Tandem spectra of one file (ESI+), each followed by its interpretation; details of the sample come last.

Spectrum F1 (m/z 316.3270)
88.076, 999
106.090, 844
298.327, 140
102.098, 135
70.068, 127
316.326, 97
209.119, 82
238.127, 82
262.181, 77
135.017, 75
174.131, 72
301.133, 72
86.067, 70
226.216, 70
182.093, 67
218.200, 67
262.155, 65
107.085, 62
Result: Fragments with one fitting formula: 88.076 C4H10NO+. No formula scored well. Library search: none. It comes off at 976 s.

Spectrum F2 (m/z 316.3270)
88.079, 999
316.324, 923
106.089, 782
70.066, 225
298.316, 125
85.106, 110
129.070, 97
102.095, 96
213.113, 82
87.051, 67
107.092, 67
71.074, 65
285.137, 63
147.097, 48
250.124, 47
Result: Mass differences fit H2O to 298.316. Fragments with one fitting formula: 70.066 C4H8N+. Possible markers: 70.066 (proline immonium). No formula scored well. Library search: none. It comes off at 990 s.

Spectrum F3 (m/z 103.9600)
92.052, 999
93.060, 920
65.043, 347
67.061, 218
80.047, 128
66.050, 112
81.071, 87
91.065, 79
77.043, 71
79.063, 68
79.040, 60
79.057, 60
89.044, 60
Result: No formula scored well. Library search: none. It comes off at 1000 s.

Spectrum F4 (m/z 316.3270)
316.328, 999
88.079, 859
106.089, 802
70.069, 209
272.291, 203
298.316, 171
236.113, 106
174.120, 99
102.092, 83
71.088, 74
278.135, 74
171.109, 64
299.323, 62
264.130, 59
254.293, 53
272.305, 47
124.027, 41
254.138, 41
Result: Mass differences fit H2O to 298.316. Fragments with one fitting formula: 102.092 C5H12NO+. No formula scored well. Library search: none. It comes off at 999 s.

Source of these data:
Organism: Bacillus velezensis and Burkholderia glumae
MS platform: Xevo G2 Q-Tof
Study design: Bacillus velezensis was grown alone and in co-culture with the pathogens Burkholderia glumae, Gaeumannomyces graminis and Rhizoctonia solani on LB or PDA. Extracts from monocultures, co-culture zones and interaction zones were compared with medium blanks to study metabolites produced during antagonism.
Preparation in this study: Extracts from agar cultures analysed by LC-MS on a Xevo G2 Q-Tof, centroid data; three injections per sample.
Setting: co-culture zone, pathogen side
Treatment: co-culture with B. glumae
Project: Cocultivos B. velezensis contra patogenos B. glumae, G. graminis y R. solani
Tags: coculture
Accession: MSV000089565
